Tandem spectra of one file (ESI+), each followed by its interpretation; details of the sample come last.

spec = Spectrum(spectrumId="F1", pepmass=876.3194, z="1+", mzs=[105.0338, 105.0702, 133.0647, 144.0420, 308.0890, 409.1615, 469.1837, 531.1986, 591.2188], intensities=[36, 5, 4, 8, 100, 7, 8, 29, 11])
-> Tentatively Paclitaxel, CC(=O)OC1C(=O)C2(C)C(O)CC3OCC3(OC(C)=O)C2C(OC(=O)c2ccccc2)C2(O)CC(OC(=O)C(O)C(NC(=O)c3ccccc3)c3ccccc3)C(C)=C1C2(C)C (C47H51NO14, [M+Na]+). Class: Prenol lipids. (p = 0.56). RT 9.4 min.
Structure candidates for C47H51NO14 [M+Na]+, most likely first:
- Paclitaxel, CC(=O)OC1C(=O)C2(C)C(O)CC3OCC3(OC(C)=O)C2C(OC(=O)c2ccccc2)C2(O)CC(OC(=O)C(O)C(NC(=O)c3ccccc3)c3ccccc3)C(C)=C1C2(C)C: 0.56
- CC(=O)OC1C(=O)C2(C)C(O)CC3OCC3(OC(=O)c3ccccc3)C2C(OC(C)=O)C2(O)CC(OC(=O)C(O)C(NC(=O)c3ccccc3)c3ccccc3)C(C)=C1C2(C)C: 0.05
- CC(=O)OC1C(=O)C2(C)C(O)CC(OC(C)=O)C3(CO3)C2C(OC(=O)c2ccccc2)C2(O)CC(OC(=O)C(O)C(NC(=O)c3ccccc3)c3ccccc3)C(C)=C1C2(C)C: 0.04
- something else: 0.35
Peak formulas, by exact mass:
- 105.0338: C7H5O+
- 105.0702: C8H9+
- 133.0647: C9H9O+
- 144.0420: C7H7NNaO+
- 308.0890: C16H15NNaO4+
- 409.1615: C22H26NaO6+
- 469.1837: C24H30NaO8+
- 531.1986: C29H32NaO8+
- 591.2188: C31H36NaO10+

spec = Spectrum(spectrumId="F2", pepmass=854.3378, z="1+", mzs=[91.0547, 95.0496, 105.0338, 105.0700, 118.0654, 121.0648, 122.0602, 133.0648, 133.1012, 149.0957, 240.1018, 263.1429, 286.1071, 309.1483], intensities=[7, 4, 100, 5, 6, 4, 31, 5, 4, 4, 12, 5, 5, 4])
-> Tentatively Paclitaxel, CC(=O)OC1C(=O)C2(C)C(O)CC3OCC3(OC(C)=O)C2C(OC(=O)c2ccccc2)C2(O)CC(OC(=O)C(O)C(NC(=O)c3ccccc3)c3ccccc3)C(C)=C1C2(C)C (C47H51NO14, [M+H]+). Class: Prenol lipids. (p = 0.53). RT 9.4 min.
Structure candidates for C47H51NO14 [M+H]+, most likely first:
- Paclitaxel, CC(=O)OC1C(=O)C2(C)C(O)CC3OCC3(OC(C)=O)C2C(OC(=O)c2ccccc2)C2(O)CC(OC(=O)C(O)C(NC(=O)c3ccccc3)c3ccccc3)C(C)=C1C2(C)C: 0.53
- CC(=O)OC1C(=O)C2(C)C(O)CC3OCC3(OC(=O)c3ccccc3)C2C(OC(C)=O)C2(O)CC(OC(=O)C(O)C(NC(=O)c3ccccc3)c3ccccc3)C(C)=C1C2(C)C: 0.05
- something else: 0.42
Peak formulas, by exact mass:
- 91.0547: C7H7+
- 95.0496: C6H7O+
- 105.0338: C7H5O+
- 105.0700: C8H9+
- 118.0654: C8H8N+
- 121.0648: C8H9O+
- 122.0602: C7H8NO+
- 133.0648: C9H9O+
- 133.1012: C10H13+
- 149.0957: C10H13O+
- 240.1018: C15H14NO2+
- 263.1429: C19H19O+
- 286.1071: C16H16NO4+
- 309.1483: C20H21O3+

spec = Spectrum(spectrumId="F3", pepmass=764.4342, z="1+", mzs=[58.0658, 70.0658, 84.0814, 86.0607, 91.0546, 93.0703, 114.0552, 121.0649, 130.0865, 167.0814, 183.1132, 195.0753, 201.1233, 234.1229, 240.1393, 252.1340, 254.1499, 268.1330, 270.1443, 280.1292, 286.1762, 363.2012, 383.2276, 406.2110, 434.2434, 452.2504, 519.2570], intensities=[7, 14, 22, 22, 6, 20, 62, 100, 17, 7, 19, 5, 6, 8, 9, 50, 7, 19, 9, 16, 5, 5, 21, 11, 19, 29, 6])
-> Tentative composition C40H58N7O8+. (p = 0.56). RT 9.5 min.
Peak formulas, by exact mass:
- 58.0658: C3H8N+
- 70.0658: C4H8N+
- 84.0814: C5H10N+
- 86.0607: C4H8NO+
- 91.0546: C7H7+
- 93.0703: C7H9+
- 114.0552: C5H8NO2+
- 121.0649: C8H9O+
- 130.0865: C6H12NO2+
- 167.0814: C8H11N2O2+
- 183.1132: C9H15N2O2+
- 201.1233: C9H17N2O3+
- 240.1393: C16H18NO+
- 252.1340: C12H18N3O3+
- 254.1499: C12H20N3O3+
- 268.1330: C17H18NO2+
- 270.1443: C12H20N3O4+
- 280.1292: C13H18N3O4+
- 286.1762: C13H24N3O4+
- 363.2012: C17H31O8+
- 434.2434: C26H32N3O3+
- 452.2504: C21H34N5O6+
- 519.2570: C24H35N6O7+

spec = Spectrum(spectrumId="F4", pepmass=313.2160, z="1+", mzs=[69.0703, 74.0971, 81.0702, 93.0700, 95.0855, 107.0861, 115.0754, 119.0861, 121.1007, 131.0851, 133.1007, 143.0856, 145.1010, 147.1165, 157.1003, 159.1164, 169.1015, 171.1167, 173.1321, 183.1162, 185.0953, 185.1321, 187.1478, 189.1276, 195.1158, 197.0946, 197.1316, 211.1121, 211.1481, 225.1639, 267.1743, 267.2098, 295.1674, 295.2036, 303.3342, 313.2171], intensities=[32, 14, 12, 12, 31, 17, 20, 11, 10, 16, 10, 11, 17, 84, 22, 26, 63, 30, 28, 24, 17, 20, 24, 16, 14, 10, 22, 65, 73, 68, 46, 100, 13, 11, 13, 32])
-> The ion is C21H29O2+. Class: Prenol lipids. (p = 1.00). RT 9.5 min.
Peak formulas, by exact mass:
- 69.0703: C5H9+
- 81.0702: C6H9+
- 93.0700: C7H9+
- 95.0855: C7H11+
- 107.0861: C8H11+
- 115.0754: C6H11O2+ (C15H18 lost)
- 119.0861: C9H11+ (C12H18O2 lost)
- 121.1007: C9H13+ (C12H16O2 lost)
- 131.0851: C10H11+ (C11H18O2 lost)
- 133.1007: C10H13+ (C11H16O2 lost)
- 143.0856: C11H11+ (C10H18O2 lost)
- 145.1010: C11H13+ (C10H16O2 lost)
- 147.1165: C11H15+ (C10H14O2 lost)
- 159.1164: C12H15+ (C9H14O2 lost)
- 169.1015: C13H13+ (C8H16O2 lost)
- 171.1167: C13H15+ (C8H14O2 lost)
- 173.1321: C13H17+ (C8H12O2 lost)
- 183.1162: C14H15+ (C7H14O2 lost)
- 185.0953: C13H13O+ (C8H16O lost)
- 185.1321: C14H17+ (C7H12O2 lost)
- 187.1478: C14H19+ (C7H10O2 lost)
- 189.1276: C13H17O+ (C8H12O lost)
- 211.1121: C15H15O+ (C6H14O lost)
- 211.1481: C16H19+ (C5H10O2 lost)
- 225.1639: C17H21+ (C4H8O2 lost)
- 267.1743: C19H23O+ (C2H6O lost)
- 313.2171: C21H29O2+ (precursor)

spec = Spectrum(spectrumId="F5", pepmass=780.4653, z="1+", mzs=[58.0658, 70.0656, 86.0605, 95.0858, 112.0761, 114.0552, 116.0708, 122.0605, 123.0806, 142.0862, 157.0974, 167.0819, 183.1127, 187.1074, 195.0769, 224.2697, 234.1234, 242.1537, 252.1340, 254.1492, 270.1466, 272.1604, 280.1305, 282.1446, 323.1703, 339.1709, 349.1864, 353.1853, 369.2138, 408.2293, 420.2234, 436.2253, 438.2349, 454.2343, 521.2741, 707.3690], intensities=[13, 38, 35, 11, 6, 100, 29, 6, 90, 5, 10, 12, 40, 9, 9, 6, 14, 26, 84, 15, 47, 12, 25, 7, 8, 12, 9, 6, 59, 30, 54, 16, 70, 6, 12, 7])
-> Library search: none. No formula scored well. By mass alone: 167.0819 C8H11N2O2+, 157.0974 C7H13N2O2+, 142.0862 C7H12NO2+, 123.0806 C8H11O+, 122.0605 C7H8NO+, 116.0708 C5H10NO2+, 114.0552 C5H8NO2+, 112.0761 C6H10NO+, 95.0858 C7H11+, 86.0605 C4H8NO+, 70.0656 C4H8N+. Commonly read as 70.0656 (proline immonium), though other structures fit. RT 9.6 min.

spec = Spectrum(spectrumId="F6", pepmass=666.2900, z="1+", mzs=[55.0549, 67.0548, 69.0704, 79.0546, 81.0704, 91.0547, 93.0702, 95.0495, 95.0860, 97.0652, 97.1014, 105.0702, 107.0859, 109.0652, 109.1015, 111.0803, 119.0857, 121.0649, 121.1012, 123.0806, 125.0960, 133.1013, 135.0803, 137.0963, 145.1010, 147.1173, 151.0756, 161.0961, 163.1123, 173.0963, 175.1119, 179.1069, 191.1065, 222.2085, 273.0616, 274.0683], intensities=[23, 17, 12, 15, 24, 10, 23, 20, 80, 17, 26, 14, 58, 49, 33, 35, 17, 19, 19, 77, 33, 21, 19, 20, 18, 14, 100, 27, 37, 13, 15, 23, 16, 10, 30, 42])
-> Tentative composition C36H44NO11+. (p = 0.83). RT 9.6 min.
Peak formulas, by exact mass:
- 55.0549: C4H7+
- 67.0548: C5H7+
- 69.0704: C5H9+
- 79.0546: C6H7+
- 81.0704: C6H9+
- 91.0547: C7H7+
- 93.0702: C7H9+
- 95.0495: C6H7O+
- 95.0860: C7H11+
- 97.0652: C6H9O+
- 97.1014: C7H13+
- 105.0702: C8H9+
- 107.0859: C8H11+
- 109.0652: C7H9O+
- 109.1015: C8H13+
- 111.0803: C7H11O+
- 119.0857: C9H11+
- 121.0649: C8H9O+
- 121.1012: C9H13+
- 123.0806: C8H11O+
- 125.0960: C8H13O+
- 133.1013: C10H13+
- 135.0803: C9H11O+
- 137.0963: C9H13O+
- 145.1010: C11H13+
- 147.1173: C11H15+
- 151.0756: C9H11O2+
- 161.0961: C11H13O+
- 163.1123: C11H15O+
- 173.0963: C12H13O+
- 175.1119: C12H15O+
- 179.1069: C11H15O2+
- 191.1065: C12H15O2+
- 273.0616: C11H13O8+
- 274.0683: C11H14O8+•

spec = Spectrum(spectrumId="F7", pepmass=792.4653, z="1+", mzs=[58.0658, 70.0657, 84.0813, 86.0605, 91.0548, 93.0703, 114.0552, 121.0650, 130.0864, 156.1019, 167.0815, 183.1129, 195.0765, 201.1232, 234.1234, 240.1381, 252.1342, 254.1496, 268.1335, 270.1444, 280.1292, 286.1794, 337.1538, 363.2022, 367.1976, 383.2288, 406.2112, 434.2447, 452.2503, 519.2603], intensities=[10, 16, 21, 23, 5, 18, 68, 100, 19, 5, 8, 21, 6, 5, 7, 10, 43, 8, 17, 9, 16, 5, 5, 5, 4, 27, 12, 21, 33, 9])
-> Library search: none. No formula scored well. By mass alone: 167.0815 C8H11N2O2+, 130.0864 C6H12NO2+, 121.0650 C8H9O+, 114.0552 C5H8NO2+, 93.0703 C7H9+, 86.0605 C4H8NO+, 84.0813 C5H10N+. Commonly read as 84.0813 (lysine or pipecolate immonium), though other structures fit. RT 9.6 min.

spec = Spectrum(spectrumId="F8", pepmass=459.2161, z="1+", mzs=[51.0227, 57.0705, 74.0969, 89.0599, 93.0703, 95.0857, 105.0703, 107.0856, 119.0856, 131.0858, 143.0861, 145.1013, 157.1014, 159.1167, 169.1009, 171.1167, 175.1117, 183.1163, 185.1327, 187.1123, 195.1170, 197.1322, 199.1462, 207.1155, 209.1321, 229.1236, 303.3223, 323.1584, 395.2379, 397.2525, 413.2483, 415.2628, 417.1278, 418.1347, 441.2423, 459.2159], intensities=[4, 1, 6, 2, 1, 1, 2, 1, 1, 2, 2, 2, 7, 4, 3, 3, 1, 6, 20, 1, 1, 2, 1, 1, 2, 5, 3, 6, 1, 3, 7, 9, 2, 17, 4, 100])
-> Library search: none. No formula scored well. By mass alone: 171.1167 C13H15+, 169.1009 C13H13+, 159.1167 C12H15+, 157.1014 C12H13+, 145.1013 C11H13+, 143.0861 C11H11+, 131.0858 C10H11+, 119.0856 C9H11+, 107.0856 C8H11+, 105.0703 C8H9+, 95.0857 C7H11+, 93.0703 C7H9+, 89.0599 C4H9O2+, 74.0969 C4H12N+, 51.0227 C4H3+. RT 9.6 min.

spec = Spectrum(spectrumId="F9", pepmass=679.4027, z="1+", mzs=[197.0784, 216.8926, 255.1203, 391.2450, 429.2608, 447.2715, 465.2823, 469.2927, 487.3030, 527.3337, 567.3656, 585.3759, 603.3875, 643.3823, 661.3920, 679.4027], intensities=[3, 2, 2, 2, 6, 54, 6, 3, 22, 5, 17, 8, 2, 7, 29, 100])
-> [M+Na]+ of C35H60O11; a weak lead is Monensin B, COC(C(C)C(=O)O)C(C)C1OC2(CCC(C)(C3CCC(C)(C4OC(C5OC(O)(CO)C(C)CC5C)CC4C)O3)O2)CC(O)C1C or something close to it. Class: Fatty Acyls. (p = 0.52). RT 9.6 min.
Structure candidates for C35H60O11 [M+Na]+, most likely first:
- Monensin B, COC(C(C)C(=O)O)C(C)C1OC2(CCC(C)(C3CCC(C)(C4OC(C5OC(O)(CO)C(C)CC5C)CC4C)O3)O2)CC(O)C1C: 0.21
- something else: 0.79
Peak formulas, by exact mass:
- 197.0784: C8H14NaO4+
- 255.1203: C11H20NaO5+
- 391.2450: C21H36NaO5+
- 429.2608: C24H38NaO5+
- 447.2715: C24H40NaO6+
- 465.2823: C24H42NaO7+
- 469.2927: C27H42NaO5+
- 487.3030: C27H44NaO6+ (C8H16O5 lost)
- 527.3337: C30H48NaO6+ (C5H12O5 lost)
- 585.3759: C33H54NaO7+ (C2H6O4 lost)
- 603.3875: C33H56NaO8+ (C2H4O3 lost)
- 661.3920: C35H58NaO10+ (H2O lost)
- 679.4027: C35H60NaO11+ (precursor)

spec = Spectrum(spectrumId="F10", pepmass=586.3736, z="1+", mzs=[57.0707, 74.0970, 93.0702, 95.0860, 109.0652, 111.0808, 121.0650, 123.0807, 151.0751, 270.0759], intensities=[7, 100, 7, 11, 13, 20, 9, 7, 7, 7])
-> Tentative composition C34H52NO7+. This spectrum alone may not be enough to confirm it. (p = 0.50). RT 9.6 min.
Peak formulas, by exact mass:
- 57.0707: C4H9+
- 74.0970: C4H12N+
- 93.0702: C7H9+
- 95.0860: C7H11+
- 109.0652: C7H9O+
- 111.0808: C7H11O+
- 121.0650: C8H9O+
- 123.0807: C8H11O+
- 151.0751: C9H11O2+
- 270.0759: C15H12NO4+

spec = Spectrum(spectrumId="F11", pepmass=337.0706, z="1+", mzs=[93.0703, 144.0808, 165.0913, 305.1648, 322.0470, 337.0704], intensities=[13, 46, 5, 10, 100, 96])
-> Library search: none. No formula scored well. By mass alone: 144.0808 C10H10N+, 93.0703 C7H9+. RT 9.7 min.

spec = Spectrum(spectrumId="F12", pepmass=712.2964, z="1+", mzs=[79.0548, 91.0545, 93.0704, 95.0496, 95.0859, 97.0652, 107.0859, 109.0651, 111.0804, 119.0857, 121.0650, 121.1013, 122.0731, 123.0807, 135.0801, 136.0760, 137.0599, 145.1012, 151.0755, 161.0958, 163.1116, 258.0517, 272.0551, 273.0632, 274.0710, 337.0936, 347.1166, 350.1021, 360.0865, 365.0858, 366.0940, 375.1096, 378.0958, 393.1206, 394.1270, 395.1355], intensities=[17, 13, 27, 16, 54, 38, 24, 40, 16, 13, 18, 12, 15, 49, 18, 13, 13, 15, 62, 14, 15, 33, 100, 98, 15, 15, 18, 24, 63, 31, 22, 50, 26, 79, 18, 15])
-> [M+H]+ of C37H45NO13; a weak lead is Rifamycin R, COC1C=COC2(C)Oc3c(C)c(O)c4c(c3C2=O)C(=O)C=C(NC(=O)C(CO)=CC=CC(C)C(O)C(C)C(O)C(C)C(OC(C)=O)C1C)C4=O or something close to it. (p = 0.52). RT 9.7 min.
Peak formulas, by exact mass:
- 79.0548: C6H7+
- 91.0545: C7H7+
- 93.0704: C7H9+
- 95.0496: C6H7O+
- 95.0859: C7H11+
- 97.0652: C6H9O+
- 107.0859: C8H11+
- 109.0651: C7H9O+
- 111.0804: C7H11O+
- 119.0857: C9H11+
- 121.0650: C8H9O+
- 121.1013: C9H13+
- 122.0731: C8H10O+•
- 123.0807: C8H11O+
- 135.0801: C9H11O+
- 136.0760: C8H10NO+
- 137.0599: C8H9O2+
- 145.1012: C11H13+
- 151.0755: C9H11O2+
- 161.0958: C11H13O+
- 163.1116: C11H15O+
- 258.0517: C14H10O5+•
- 272.0551: C14H10NO5+
- 273.0632: C14H11NO5+•
- 274.0710: C14H12NO5+
- 347.1166: C21H17NO4+•
- 350.1021: C20H16NO5+
- 360.0865: C21H14NO5+
- 366.0940: C17H18O9+•
- 375.1096: C22H17NO5+•
- 378.0958: C18H18O9+•
- 393.1206: C22H19NO6+•
- 394.1270: C19H22O9+•
- 395.1355: C22H21NO6+•

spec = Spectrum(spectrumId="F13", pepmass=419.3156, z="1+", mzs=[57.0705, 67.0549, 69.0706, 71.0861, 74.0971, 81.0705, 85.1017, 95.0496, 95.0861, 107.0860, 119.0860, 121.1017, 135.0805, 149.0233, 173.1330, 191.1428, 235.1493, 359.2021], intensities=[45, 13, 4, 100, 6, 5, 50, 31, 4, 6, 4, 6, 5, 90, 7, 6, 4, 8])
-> [M+H]+ of C26H42O4; a weak lead is Diisononyl phthalate, CC(C)CCCCCCOC(=O)c1ccccc1C(=O)OCCCCCCC(C)C or something close to it. Class: Benzene and substituted derivatives. (p = 0.60). RT 9.8 min.
Structure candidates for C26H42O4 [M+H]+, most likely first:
- Diisononyl phthalate, CC(C)CCCCCCOC(=O)c1ccccc1C(=O)OCCCCCCC(C)C: 0.60
- Bis(3,5,5-trimethylhexyl) phthalate, CC(CCOC(=O)c1ccccc1C(=O)OCCC(C)CC(C)(C)C)CC(C)(C)C: 0.04
- something else: 0.36
Peak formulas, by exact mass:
- 57.0705: C4H9+
- 67.0549: C5H7+
- 69.0706: C5H9+
- 71.0861: C5H11+
- 81.0705: C6H9+
- 85.1017: C6H13+
- 95.0496: C6H7O+
- 95.0861: C7H11+
- 107.0860: C8H11+
- 119.0860: C9H11+
- 121.1017: C9H13+
- 135.0805: C9H11O+
- 149.0233: C8H5O3+
- 173.1330: C13H17+
- 191.1428: C13H19O+

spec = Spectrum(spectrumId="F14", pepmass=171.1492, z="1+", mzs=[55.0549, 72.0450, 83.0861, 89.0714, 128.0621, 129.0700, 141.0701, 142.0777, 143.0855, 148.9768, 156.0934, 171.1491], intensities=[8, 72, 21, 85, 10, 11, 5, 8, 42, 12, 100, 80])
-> Ion C9H19N2O+, likely [M+H]+ of C9H18N2O; structure open. (p = 0.89). RT 9.8 min.
Structure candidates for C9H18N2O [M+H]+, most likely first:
- 3-Cyclohexyl-1,1-dimethylurea, CN(C)C(=O)NC1CCCCC1: 0.31
- something else: 0.69
Peak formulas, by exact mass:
- 55.0549: C4H7+ (C5H12N2O lost)
- 72.0450: C3H6NO+ (C6H13N lost)
- 83.0861: C6H11+ (C3H8N2O lost)
- 89.0714: C3H9N2O+ (C6H10 lost)
- 171.1491: C9H19N2O+ (precursor)

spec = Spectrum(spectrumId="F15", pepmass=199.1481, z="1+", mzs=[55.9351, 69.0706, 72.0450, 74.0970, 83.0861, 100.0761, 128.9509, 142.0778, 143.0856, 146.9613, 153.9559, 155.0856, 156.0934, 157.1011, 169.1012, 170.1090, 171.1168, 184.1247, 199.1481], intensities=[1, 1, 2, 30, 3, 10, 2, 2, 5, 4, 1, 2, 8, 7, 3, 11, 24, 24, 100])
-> The ion is C15H19+. A better scan would help confirm this. (p = 0.98). RT 9.8 min.
Peak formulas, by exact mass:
- 69.0706: C5H9+ (C10H10 lost)
- 83.0861: C6H11+ (C9H8 lost)
- 143.0856: C11H11+ (C4H8 lost)
- 155.0856: C12H11+ (C3H8 lost)
- 156.0934: C12H12+•
- 157.1011: C12H13+ (C3H6 lost)
- 169.1012: C13H13+ (C2H6 lost)
- 170.1090: C13H14+•
- 171.1168: C13H15+ (C2H4 lost)
- 184.1247: C14H16+•
- 199.1481: C15H19+ (precursor)

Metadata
Instrument: Q Exactive HF
Preparation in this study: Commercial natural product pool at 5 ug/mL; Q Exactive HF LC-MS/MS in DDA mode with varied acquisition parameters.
Sample: dose: 5 ug/mL; method: DDA, AGC target 1E6; material: commercial natural products pool
Data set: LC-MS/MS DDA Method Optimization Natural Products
